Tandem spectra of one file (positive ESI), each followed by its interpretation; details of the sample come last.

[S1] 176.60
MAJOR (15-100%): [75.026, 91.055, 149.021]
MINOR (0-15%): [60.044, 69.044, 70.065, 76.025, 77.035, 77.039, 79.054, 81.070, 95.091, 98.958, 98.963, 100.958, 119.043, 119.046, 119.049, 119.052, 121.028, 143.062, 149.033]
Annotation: Formula: undetermined. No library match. It comes off at 900 s.

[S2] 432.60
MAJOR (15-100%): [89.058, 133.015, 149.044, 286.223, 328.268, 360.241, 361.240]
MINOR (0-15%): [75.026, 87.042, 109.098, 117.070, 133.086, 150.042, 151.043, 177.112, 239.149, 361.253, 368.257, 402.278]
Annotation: Small ions: 133.086 C6H13O3+, 117.070 C9H9+. Formula: undetermined. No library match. It comes off at 901 s.

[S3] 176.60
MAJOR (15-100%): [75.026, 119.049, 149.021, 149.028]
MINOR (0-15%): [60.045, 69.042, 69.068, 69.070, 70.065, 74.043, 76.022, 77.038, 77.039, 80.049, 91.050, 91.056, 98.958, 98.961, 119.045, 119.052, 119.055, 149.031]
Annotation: Formula: undetermined. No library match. It comes off at 901 s.

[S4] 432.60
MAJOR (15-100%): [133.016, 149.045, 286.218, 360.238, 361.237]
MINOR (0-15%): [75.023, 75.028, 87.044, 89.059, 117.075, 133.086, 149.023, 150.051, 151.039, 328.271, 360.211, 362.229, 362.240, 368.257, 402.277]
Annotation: Small ions: 151.039 C8H7O3+, 149.045 C5H9O5+, 133.086 C6H13O3+, 87.044 C4H7O2+. Formula: undetermined. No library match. It comes off at 901 s.

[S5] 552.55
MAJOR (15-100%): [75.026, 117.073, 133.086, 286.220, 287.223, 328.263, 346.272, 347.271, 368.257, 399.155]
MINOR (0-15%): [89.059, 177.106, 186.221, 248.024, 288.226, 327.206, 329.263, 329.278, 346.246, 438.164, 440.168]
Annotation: Small ions: 133.086 C6H13O3+. Often a marker: 133.086 (polyethylene glycol unit); isomers are possible. Formula: undetermined. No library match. It comes off at 901 s.

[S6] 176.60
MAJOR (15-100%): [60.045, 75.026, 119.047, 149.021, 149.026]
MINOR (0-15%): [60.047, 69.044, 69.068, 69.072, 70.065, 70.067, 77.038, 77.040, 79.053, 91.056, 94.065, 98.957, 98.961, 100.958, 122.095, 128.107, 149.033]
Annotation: Formula: undetermined. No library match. It comes off at 902 s.

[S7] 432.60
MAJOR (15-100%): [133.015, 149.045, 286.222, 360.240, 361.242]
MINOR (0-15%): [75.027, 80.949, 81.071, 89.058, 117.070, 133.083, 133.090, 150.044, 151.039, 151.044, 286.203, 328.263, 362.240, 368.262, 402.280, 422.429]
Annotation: Small ions: 117.070 C9H9+. Formula: undetermined. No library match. It comes off at 902 s.

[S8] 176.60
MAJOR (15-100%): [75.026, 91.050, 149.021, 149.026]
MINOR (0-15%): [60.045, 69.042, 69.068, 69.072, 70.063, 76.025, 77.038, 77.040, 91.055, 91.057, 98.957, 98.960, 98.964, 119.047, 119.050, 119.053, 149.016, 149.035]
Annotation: Formula: undetermined. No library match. It comes off at 904 s.

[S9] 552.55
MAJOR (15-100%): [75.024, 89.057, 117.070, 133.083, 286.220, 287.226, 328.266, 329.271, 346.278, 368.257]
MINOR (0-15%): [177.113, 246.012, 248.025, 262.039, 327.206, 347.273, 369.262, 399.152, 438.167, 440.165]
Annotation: Small ions: 117.070 C9H9+. Formula: undetermined. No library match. It comes off at 904 s.

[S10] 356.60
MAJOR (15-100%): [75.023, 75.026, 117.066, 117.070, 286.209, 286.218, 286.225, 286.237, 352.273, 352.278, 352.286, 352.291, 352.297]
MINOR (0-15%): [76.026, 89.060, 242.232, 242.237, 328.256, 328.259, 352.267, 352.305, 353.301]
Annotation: Small ions: 117.070 C9H9+, 117.066 C4H9N2O2+, 89.060 C4H9O2+. Formula: undetermined. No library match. It comes off at 905 s.

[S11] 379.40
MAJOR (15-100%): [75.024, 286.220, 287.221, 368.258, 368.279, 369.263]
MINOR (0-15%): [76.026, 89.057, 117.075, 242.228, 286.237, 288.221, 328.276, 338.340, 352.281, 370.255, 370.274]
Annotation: Formula: undetermined. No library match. It comes off at 905 s.

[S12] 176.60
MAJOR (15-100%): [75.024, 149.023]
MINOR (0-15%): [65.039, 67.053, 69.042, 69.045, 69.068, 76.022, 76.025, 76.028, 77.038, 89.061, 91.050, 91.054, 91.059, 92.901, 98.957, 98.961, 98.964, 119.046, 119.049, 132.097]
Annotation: Formula: undetermined. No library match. It comes off at 905 s.

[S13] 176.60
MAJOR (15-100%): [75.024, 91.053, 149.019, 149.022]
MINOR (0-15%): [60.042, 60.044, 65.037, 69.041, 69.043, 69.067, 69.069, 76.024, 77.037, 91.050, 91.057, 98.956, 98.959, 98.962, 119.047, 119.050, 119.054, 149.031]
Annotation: Formula: undetermined. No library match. It comes off at 907 s.

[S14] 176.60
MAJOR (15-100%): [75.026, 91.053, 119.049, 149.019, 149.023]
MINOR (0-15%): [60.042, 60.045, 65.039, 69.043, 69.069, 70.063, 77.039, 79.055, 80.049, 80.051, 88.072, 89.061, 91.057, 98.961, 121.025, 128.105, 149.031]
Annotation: Formula: undetermined. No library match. It comes off at 908 s.

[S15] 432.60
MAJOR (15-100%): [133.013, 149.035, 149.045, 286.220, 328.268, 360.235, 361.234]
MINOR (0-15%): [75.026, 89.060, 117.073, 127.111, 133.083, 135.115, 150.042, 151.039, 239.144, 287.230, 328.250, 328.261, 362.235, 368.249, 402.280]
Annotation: Small ions: 151.039 C8H7O3+, 149.045 C5H9O5+, 89.060 C4H9O2+. Formula: undetermined. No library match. It comes off at 908 s.

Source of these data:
Study organism: Water
Material: river water passive sampler extract
Method: in-house method, reversed-phase LC-HRMS
Keywords: Network
